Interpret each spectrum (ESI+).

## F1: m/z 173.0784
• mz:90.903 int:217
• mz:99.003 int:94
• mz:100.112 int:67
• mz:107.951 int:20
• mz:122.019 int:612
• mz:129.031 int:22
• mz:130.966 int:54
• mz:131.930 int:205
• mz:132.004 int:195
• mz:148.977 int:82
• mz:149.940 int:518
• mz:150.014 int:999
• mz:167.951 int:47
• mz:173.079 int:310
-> Tentative composition C6H14NaO4+. This scan alone may not settle the call. Some main peaks are unassigned, so the spectrum may be mixed. It comes off at 188 s.

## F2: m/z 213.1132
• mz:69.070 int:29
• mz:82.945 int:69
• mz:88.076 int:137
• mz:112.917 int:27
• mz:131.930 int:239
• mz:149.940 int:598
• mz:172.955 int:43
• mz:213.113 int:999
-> Likely inorganic or metal-containing ion. It comes off at 187 s.

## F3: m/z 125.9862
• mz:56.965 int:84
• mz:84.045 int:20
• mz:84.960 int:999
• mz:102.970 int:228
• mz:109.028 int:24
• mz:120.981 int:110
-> Probably not a sample metabolite as such: calcium adduct ion, CaC3H4NO2+. It comes off at 189 s.

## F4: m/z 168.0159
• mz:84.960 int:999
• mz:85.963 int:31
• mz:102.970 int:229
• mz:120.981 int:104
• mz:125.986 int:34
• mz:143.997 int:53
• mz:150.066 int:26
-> Likely inorganic or metal-containing ion. It comes off at 208 s.

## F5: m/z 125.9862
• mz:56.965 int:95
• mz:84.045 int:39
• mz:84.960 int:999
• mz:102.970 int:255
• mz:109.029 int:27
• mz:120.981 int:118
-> Probably not a sample metabolite as such: calcium adduct ion, CaC3H4NO2+. It comes off at 211 s.

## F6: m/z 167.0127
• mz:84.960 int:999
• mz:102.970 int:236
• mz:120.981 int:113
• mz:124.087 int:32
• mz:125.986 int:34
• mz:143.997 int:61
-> Probably not a sample metabolite as such: calcium adduct ion, CaC5H7N2O2+. It comes off at 187 s.

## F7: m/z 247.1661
• mz:116.001 int:26
• mz:124.087 int:999 <C6H10N3+>
• mz:133.862 int:21
-> The ion is C12H19N6+. This scan alone may not settle the call. It comes off at 195 s.

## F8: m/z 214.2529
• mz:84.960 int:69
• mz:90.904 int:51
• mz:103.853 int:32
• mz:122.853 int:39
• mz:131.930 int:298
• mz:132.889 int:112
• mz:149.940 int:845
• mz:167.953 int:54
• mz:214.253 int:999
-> Tentative composition C14H32N+. Some main peaks are unassigned, so the spectrum may be mixed. It comes off at 194 s.

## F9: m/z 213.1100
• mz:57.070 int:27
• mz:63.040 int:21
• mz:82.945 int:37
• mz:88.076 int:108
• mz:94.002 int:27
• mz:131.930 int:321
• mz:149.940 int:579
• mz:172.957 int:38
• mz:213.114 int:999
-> Likely inorganic or metal-containing ion. It comes off at 200 s.

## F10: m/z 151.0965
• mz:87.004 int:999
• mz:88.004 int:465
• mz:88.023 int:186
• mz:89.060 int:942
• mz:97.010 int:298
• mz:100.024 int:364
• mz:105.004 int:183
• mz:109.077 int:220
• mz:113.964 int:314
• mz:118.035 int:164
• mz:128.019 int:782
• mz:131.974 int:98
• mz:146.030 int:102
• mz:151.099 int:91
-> The ion is C6H15O4+. Some main peaks are unassigned, so the spectrum may be mixed. It comes off at 197 s.

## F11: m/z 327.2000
• mz:55.894 int:64
• mz:56.973 int:52
• mz:70.054 int:58
• mz:70.953 int:64
• mz:73.029 int:98 <C3H5O2+>
• mz:80.948 int:381
• mz:82.945 int:72
• mz:89.060 int:999 <C4H9O2+ (piece *CCOCCO)>
• mz:99.990 int:68
• mz:133.087 int:394 <C6H13O3+ (piece *CCOCCOCCO)>
• mz:172.189 int:81
• mz:207.102 int:260
• mz:272.325 int:88
-> Likely heptaethylene glycol, OCCOCCOCCOCCOCCOCCOCCO (C14H30O8, [M+H]+). Likely class: Organooxygen compounds. This scan alone may not settle the call. It comes off at 209 s.
Structure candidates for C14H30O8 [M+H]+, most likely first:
- 0.89 heptaethylene glycol, OCCOCCOCCOCCOCCOCCOCCO
- 0.11 not listed

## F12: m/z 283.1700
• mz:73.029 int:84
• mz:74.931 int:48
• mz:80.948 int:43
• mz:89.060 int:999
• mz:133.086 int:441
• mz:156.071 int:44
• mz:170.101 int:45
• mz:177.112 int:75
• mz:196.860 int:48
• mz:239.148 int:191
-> Small ions: 89.060 C4H9O2+, 73.029 C3H5O2+. Formula: undetermined. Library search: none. It comes off at 203 s.

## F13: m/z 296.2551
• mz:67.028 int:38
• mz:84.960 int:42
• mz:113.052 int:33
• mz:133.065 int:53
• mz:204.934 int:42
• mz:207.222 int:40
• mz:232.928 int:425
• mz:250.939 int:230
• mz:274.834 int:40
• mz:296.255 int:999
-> Likely inorganic or metal-containing ion. It comes off at 209 s.

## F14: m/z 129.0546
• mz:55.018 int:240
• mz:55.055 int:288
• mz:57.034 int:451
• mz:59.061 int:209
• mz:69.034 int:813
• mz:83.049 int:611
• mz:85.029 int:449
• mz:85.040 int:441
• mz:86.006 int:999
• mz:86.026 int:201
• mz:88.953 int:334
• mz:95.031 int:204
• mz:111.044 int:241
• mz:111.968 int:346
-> Precursor loses H2O to 111.044, CH2O2 to 83.049, C2H4O2 to 69.034, C2H2O3 to 55.055. Small ions: 111.044 C6H7O2+, 85.040 C3H5N2O+, 85.029 C4H5O2+, 83.049 C5H7O+, 69.034 C4H5O+, 59.061 C2H7N2+, 57.034 C3H5O+, 55.055 C4H7+, 55.018 C3H3O+. Formula: undetermined. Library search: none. It comes off at 197 s.

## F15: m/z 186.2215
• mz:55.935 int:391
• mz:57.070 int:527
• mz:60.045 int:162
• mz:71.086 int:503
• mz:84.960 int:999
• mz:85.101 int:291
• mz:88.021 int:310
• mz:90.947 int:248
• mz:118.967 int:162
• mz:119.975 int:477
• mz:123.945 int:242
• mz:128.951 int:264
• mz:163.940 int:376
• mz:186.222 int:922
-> The ion is C12H28N+. Some main peaks are unassigned, so the spectrum may be mixed. It comes off at 212 s.

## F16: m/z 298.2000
• mz:72.045 int:43 <C3H6NO+>
• mz:87.044 int:242 <C4H7O2+>
• mz:109.101 int:48 <C8H13+>
• mz:136.112 int:209 <C9H14N+>
• mz:137.096 int:48 <C9H13O+>
• mz:165.091 int:203 <C10H13O2+>
• mz:178.123 int:120 <C11H16NO+>
• mz:182.118 int:324 <C10H16NO2+>
• mz:183.102 int:76 <C10H15O3+>
• mz:224.128 int:119 <C12H18NO3+ loss of C4H10O>
• mz:238.180 int:346 <C14H24NO2+ loss of C2H4O2>
• mz:256.190 int:999 <C14H26NO3+ loss of C2H2O>
• mz:257.192 int:61
• mz:298.200 int:329 <C16H28NO4+ (precursor)>
-> Tentative composition C16H28NO4+. It comes off at 204 s.

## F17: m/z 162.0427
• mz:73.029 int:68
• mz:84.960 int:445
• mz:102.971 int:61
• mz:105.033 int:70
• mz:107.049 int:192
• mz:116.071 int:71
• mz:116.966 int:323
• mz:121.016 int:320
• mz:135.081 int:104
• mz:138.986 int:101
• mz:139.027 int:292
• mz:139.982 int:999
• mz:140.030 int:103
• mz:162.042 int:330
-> Formula: undetermined. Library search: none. It comes off at 190 s.

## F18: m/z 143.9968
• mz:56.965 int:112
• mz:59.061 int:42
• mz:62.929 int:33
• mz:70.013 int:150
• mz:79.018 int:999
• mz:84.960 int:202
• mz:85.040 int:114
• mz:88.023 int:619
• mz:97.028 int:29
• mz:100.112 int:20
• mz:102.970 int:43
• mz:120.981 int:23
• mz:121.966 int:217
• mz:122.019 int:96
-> Small ions: 79.018 C5H3O+. Formula: undetermined. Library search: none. It comes off at 205 s.

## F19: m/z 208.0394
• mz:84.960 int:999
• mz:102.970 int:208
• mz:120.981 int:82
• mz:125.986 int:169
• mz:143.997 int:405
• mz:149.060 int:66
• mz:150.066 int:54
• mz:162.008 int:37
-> Probably not a sample metabolite as such: calcium adduct ion, CaC7H10N3O2+. It comes off at 205 s.

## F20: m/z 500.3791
• mz:54.946 int:29
• mz:55.903 int:25
• mz:57.034 int:52 <C3H5O+>
• mz:59.050 int:999 <C3H7O+>
• mz:69.957 int:26
• mz:80.948 int:30
• mz:89.901 int:29
• mz:107.145 int:25
• mz:115.075 int:26
• mz:117.091 int:364 <C6H13O2+>
• mz:175.133 int:122 <C9H19O3+>
• mz:233.174 int:46
• mz:262.790 int:27
• mz:447.344 int:32
-> Likely PPG (8), CC(O)COC(C)COC(C)COC(C)COC(C)COC(C)COC(C)COC(C)CO (C24H50O9, [M+NH4]+). Likely class: Organooxygen compounds. It comes off at 193 s.
Structure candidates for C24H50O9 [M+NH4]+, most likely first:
- 0.72 PPG (8), CC(O)COC(C)COC(C)COC(C)COC(C)COC(C)COC(C)COC(C)CO
- 0.06 CC(O)COC(C)COC(C)COC(C)COCC(C)OCC(C)OCC(C)OCC(C)O
- 0.22 not listed

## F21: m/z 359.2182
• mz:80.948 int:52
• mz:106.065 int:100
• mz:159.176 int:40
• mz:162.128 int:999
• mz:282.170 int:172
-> Small ions: 162.128 C11H16N+, 106.065 C7H8N+. Ranked ion formulas (unconfirmed): C17H31N2O6+ (80% of fragment height). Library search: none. It comes off at 206 s.

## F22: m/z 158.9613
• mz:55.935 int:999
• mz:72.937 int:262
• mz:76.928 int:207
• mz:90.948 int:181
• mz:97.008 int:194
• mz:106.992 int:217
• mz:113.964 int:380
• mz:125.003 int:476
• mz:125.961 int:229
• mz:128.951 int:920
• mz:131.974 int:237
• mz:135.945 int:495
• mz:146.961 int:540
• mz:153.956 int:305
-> Likely inorganic or metal-containing ion. It comes off at 205 s.

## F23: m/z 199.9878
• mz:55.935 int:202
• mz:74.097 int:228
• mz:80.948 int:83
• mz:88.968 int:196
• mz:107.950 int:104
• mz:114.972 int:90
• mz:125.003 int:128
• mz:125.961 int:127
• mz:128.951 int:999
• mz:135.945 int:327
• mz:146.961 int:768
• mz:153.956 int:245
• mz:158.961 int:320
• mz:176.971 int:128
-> Likely inorganic or metal-containing ion. It comes off at 184 s.

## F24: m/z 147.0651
• mz:57.034 int:81 <C3H5O+ loss of C3H6O3>
• mz:61.029 int:97 <C2H5O2+ loss of C4H6O2>
• mz:64.928 int:134
• mz:69.034 int:793 <C4H5O+ loss of C2H6O3>
• mz:71.049 int:143 <C4H7O+ loss of C2H4O3>
• mz:81.034 int:82 <C5H5O+ loss of CH6O3>
• mz:83.049 int:300 <C5H7O+ loss of CH2O2 + H2O>
• mz:85.028 int:340 <C4H5O2+ loss of C2H6O2>
• mz:87.044 int:105 <C4H7O2+ loss of C2H4O2>
• mz:103.039 int:276 <C4H7O3+ loss of C2H4O>
• mz:111.044 int:147 <C6H7O2+ loss of 2 H2O>
• mz:123.964 int:999
• mz:124.015 int:417
• mz:147.065 int:613 <C6H11O4+ (precursor)>
-> The ion is C6H11O4+. May be an in-source fragment. It comes off at 210 s.

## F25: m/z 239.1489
• mz:62.900 int:39
• mz:73.029 int:138 <C3H5O2+>
• mz:76.997 int:31
• mz:89.060 int:999 <C4H9O2+ (piece *CCOCCO)>
• mz:99.074 int:31
• mz:109.076 int:35
• mz:133.086 int:447 <C6H13O3+ (piece *CCOCCOCCO)>
• mz:175.096 int:31
• mz:195.122 int:78 <C8H19O5+ loss of C2H4O>
• mz:239.150 int:67 <C10H23O6+ (precursor)>
-> Likely pentaethylene glycol, OCCOCCOCCOCCOCCO (C10H22O6, [M+H]+). Likely class: Organooxygen compounds. It comes off at 191 s.
Structure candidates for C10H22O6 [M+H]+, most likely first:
- 0.86 pentaethylene glycol, OCCOCCOCCOCCOCCO
- 0.14 not listed

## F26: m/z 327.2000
• mz:57.070 int:54 <C4H9+>
• mz:73.029 int:228 <C3H5O2+>
• mz:73.033 int:46
• mz:80.948 int:375
• mz:89.060 int:999 <C4H9O2+ (piece *CCOCCO)>
• mz:133.086 int:455 <C6H13O3+ (piece *CCOCCOCCO)>
• mz:175.016 int:99
• mz:222.899 int:56
• mz:249.041 int:56
• mz:266.927 int:55
• mz:283.176 int:78 <C12H27O7+ loss of C2H4O>
-> Likely heptaethylene glycol, OCCOCCOCCOCCOCCOCCOCCO (C14H30O8, [M+H]+). Likely class: Organooxygen compounds. It comes off at 187 s.
Structure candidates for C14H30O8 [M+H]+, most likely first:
- 0.70 heptaethylene glycol, OCCOCCOCCOCCOCCOCCOCCO
- 0.30 not listed

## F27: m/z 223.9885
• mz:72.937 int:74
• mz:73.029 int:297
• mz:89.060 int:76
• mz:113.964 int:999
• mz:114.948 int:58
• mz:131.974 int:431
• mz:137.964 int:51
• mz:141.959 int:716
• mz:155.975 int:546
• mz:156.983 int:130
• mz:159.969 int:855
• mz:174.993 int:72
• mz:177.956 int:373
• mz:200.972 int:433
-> Likely inorganic or metal-containing ion. It comes off at 188 s.

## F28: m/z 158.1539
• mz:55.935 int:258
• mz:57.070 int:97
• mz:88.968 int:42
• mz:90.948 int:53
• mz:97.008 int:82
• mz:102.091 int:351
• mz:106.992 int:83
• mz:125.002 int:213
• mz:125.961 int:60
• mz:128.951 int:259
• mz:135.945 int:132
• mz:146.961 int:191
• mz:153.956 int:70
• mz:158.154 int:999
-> Likely formula C9H19NO ([M+H]+, ion C9H20NO+). It comes off at 196 s.

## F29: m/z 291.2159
• mz:57.034 int:999 <C3H5O+>
• mz:59.050 int:225 <C3H7O+>
• mz:80.948 int:94
• mz:85.119 int:51
• mz:96.132 int:55
• mz:99.081 int:52 <C6H11O+>
• mz:111.901 int:48
• mz:115.075 int:49 <C6H11O2+>
• mz:143.094 int:53
• mz:157.122 int:111 <C9H17O2+>
-> Likely formula C15H30O5 ([M+H]+, ion C15H31O5+). Likely class: Organooxygen compounds. It comes off at 186 s.
Structure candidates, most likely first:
- 0.34 C=CCOCC(C)OCC(C)OCC(C)OCC(C)O as [M+H]+
- 0.12 2-[2-[2-(2-prop-2-enoxypropoxy)propoxy]propoxy]propan-1-ol, C=CCOC(C)COC(C)COC(C)COC(C)CO as [M+H]+
- 0.07 PPG (5), CC(O)COC(C)COC(C)COC(C)COC(C)CO as [M+H-H2O]+
- 0.47 not listed

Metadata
MS platform: Q Exactive
Study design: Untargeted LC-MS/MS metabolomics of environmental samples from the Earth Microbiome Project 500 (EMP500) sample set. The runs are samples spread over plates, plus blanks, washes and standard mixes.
Run type: blank
Method: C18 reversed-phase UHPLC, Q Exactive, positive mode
Title: EMP 500 Metabolomics
